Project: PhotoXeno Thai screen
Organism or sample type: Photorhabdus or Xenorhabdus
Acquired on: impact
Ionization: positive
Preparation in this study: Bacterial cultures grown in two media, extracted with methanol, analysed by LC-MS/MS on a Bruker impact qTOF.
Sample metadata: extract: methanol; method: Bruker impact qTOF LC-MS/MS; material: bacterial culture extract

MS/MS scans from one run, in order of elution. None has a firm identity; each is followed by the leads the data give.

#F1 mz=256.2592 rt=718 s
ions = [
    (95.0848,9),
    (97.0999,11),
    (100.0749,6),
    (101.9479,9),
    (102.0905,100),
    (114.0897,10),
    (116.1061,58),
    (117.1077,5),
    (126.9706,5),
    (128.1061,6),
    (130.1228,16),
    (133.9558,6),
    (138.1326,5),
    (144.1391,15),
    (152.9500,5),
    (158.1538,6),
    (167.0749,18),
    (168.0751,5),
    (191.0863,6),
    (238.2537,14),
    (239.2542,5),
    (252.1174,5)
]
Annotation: C16H34NO+; most likely C16H33NO as [M+H]+. No structure assigned. Confidence 0.74.
Possible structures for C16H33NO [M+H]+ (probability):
  N,N-dimethyltetradecanamide, CCCCCCCCCCCCCC(=O)N(C)C (0.20)
  none of these (0.80)
Assigned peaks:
  238.2537 = C16H32N+
  158.1538 = C9H20NO+
  144.1391 = C8H18NO+
  130.1228 = C7H16NO+
  128.1061 = C7H14NO+
  116.1061 = C6H14NO+
  114.0897 = C6H12NO+
  102.0905 = C5H12NO+
  100.0749 = C5H10NO+
  97.0999 = C7H13+
  95.0848 = C7H11+

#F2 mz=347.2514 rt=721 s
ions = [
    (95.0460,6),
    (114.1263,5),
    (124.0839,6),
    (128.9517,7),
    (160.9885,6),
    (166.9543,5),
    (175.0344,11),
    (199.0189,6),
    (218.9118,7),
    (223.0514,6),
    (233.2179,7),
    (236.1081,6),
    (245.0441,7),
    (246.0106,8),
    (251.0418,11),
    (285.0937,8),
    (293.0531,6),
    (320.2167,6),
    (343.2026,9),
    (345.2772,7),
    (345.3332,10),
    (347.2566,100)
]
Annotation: The ion is C20H36NaO3+. This ion alone may not settle the call.

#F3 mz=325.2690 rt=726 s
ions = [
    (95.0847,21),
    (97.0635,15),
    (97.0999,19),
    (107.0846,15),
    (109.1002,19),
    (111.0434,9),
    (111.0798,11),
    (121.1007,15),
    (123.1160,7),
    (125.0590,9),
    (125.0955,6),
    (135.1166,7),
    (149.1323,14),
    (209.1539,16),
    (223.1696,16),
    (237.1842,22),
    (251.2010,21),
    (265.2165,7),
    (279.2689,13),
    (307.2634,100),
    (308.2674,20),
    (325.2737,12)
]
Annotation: Tentative composition C20H37O3+. Confidence 0.68.
Assigned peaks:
  325.2737 = C20H37O3+ (precursor)
  307.2634 = C20H35O2+
  279.2689 = C19H35O+
  265.2165 = C17H29O2+
  251.2010 = C16H27O2+
  237.1842 = C15H25O2+
  223.1696 = C14H23O2+
  209.1539 = C13H21O2+
  149.1323 = C11H17+
  135.1166 = C10H15+
  125.0955 = C8H13O+
  125.0590 = C7H9O2+
  123.1160 = C9H15+
  121.1007 = C9H13+
  111.0798 = C7H11O+
  111.0434 = C6H7O2+
  109.1002 = C8H13+
  107.0846 = C8H11+
  97.0999 = C7H13+
  97.0635 = C6H9O+
  95.0847 = C7H11+

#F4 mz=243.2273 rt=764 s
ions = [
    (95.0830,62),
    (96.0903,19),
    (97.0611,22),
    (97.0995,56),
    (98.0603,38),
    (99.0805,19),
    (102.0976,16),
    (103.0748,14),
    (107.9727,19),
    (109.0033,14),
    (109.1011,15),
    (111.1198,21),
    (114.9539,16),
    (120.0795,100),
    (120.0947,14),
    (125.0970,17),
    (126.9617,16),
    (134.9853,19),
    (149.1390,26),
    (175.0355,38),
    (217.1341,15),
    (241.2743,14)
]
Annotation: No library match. No confident formula.

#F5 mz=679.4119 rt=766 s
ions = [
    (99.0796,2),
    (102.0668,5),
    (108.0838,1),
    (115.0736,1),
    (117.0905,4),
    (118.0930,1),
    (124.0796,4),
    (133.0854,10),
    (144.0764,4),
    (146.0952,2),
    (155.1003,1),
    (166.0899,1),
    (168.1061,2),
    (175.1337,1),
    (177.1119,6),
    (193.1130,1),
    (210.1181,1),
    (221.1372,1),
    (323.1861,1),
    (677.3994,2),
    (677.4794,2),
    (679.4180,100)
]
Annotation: [M+Na]+ of C39H60O8; best candidate, uncertain: CC(C)(C)c1cc(CCC(=O)OCC(CO)(CO)COC(=O)CCc2cc(C(C)(C)C)c(O)c(C(C)(C)C)c2)cc(C(C)(C)C)c1O. A better scan would help confirm this. Confidence 0.50.
Possible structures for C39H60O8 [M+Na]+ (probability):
  CC(C)(C)c1cc(CCC(=O)OCC(CO)(CO)COC(=O)CCc2cc(C(C)(C)C)c(O)c(C(C)(C)C)c2)cc(C(C)(C)C)c1O (0.50)
  none of these (0.50)
Assigned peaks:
  679.4180 = C39H60NaO8+ (precursor)
  323.1861 = C18H27O5+
  175.1337 = C9H19O3+
  117.0905 = C6H13O2+
  115.0736 = C6H11O2+
  99.0796 = C6H11O+

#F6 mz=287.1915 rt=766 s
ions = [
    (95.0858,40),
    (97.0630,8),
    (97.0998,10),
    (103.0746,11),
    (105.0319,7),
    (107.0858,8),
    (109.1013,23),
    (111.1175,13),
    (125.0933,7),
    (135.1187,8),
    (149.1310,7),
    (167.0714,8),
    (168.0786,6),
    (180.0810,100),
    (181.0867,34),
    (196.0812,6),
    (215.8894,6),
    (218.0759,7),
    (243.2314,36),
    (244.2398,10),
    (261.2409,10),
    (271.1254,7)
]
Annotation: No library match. No confident formula. Low-mass fragments fit 111.1175 C8H15+, 109.1013 C8H13+, 107.0858 C8H11+, 95.0858 C7H11+.

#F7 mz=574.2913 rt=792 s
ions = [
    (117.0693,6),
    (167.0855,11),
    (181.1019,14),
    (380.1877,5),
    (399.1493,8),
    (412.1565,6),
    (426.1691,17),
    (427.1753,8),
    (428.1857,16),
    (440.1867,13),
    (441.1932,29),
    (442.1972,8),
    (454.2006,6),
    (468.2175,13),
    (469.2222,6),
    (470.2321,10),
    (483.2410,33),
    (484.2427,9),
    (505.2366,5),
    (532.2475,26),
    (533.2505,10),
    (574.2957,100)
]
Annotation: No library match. Ranked ion formulas (unconfirmed): C38H40NO4+ 0.18. Neutral losses: C3H6 to 532.2475.

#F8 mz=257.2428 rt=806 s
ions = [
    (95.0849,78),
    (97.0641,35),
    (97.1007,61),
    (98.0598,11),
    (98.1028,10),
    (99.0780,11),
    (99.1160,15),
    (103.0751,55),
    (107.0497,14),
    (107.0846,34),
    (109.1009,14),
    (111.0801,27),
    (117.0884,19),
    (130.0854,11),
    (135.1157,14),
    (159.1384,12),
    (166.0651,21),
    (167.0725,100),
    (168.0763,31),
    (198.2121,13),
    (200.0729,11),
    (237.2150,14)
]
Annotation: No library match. No confident formula.

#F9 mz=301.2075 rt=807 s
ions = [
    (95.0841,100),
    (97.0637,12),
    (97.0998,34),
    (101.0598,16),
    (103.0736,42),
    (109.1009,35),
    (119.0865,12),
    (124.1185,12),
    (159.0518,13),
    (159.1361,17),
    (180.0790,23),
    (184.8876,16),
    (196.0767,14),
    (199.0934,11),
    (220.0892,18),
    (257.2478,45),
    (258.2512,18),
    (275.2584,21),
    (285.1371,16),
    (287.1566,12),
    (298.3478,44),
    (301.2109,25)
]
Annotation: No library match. No confident formula. Low-mass fragments fit 97.0998 C7H13+.

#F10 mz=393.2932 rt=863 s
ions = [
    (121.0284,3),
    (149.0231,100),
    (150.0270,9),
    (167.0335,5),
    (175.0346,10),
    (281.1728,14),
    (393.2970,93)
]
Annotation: C22H42NaO4+; most likely C22H42O4 as [M+Na]+. No structure assigned.

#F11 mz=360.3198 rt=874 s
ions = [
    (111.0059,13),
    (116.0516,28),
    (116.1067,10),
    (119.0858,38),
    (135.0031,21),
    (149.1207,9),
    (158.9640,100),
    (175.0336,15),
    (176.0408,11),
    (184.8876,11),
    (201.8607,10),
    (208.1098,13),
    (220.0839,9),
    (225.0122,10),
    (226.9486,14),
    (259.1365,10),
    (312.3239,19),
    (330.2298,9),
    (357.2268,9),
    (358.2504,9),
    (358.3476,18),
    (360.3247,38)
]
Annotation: Tentative composition C22H43NNaO+. This ion alone may not settle the call. Some main peaks are unassigned, so the spectrum may be mixed.

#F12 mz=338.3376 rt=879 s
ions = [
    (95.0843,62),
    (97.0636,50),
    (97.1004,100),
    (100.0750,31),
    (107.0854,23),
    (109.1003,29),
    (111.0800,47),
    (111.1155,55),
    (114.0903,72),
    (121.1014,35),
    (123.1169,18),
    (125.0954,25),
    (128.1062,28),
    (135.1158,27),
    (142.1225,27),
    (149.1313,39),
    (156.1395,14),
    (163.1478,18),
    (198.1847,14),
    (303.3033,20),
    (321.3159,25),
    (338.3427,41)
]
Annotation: Tentatively the lipid FA 22:1 amide (C22H43NO, [M+H]+). Confidence 0.50.
Assigned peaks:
  338.3427 = C22H44NO+ (precursor)
  321.3159 = C22H41O+
  303.3033 = C22H39+
  198.1847 = C12H24NO+
  163.1478 = C12H19+
  149.1313 = C11H17+
  142.1225 = C8H16NO+
  135.1158 = C10H15+
  128.1062 = C7H14NO+
  125.0954 = C8H13O+
  123.1169 = C9H15+
  121.1014 = C9H13+
  114.0903 = C6H12NO+
  111.1155 = C8H15+
  111.0800 = C7H11O+
  109.1003 = C8H13+
  107.0854 = C8H11+
  100.0750 = C5H10NO+
  97.1004 = C7H13+
  97.0636 = C6H9O+
  95.0843 = C7H11+
